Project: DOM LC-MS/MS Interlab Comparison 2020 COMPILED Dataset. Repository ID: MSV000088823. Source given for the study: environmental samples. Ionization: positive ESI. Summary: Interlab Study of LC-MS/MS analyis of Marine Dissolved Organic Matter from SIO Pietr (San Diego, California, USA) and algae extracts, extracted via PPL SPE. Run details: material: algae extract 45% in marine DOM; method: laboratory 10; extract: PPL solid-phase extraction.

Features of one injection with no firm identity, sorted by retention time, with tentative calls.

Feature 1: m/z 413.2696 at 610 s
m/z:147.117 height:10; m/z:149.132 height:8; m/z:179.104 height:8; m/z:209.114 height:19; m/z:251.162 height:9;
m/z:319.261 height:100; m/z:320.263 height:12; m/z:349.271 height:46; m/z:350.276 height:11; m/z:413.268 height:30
Low-mass fragments fit 147.117 C11H15+.

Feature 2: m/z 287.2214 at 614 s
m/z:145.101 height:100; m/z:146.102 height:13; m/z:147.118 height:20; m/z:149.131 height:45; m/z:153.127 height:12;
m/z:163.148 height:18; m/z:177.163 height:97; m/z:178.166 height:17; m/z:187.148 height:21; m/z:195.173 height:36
C16H31O4+; most likely C16H30O4 as [M+H]+. No structure assigned.

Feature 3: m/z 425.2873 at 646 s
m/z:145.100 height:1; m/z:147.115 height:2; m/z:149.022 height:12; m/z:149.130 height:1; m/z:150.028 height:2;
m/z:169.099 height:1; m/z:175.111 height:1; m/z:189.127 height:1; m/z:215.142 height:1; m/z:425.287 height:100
Tentative composition C22H42NaO6+. This ion alone may not settle the call.

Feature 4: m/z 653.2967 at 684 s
m/z:535.268 height:29; m/z:536.276 height:8; m/z:579.258 height:73 ann:C34H35N4O5+; m/z:580.262 height:14; m/z:593.276 height:13 ann:C35H37N4O5+;
m/z:594.284 height:48; m/z:595.284 height:13; m/z:621.271 height:27 ann:C36H37N4O6+; m/z:622.273 height:11; m/z:653.297 height:100 ann:precursor
C37H41N4O7+; most likely C37H40N4O7 as [M+H]+. No structure assigned. (p = 0.76).
Ranked candidates for C37H40N4O7 [M+H]+: C=Cc1c2[nH]c(c1C)C=C1N=C(C(=C(O)C(=O)OC)C3=NC(=CC4=NC(=C2)C(C)=C4CC)C(C)=C3C(=O)OC)C(CCC(=O)OC)C1C 0.12; something else 0.88
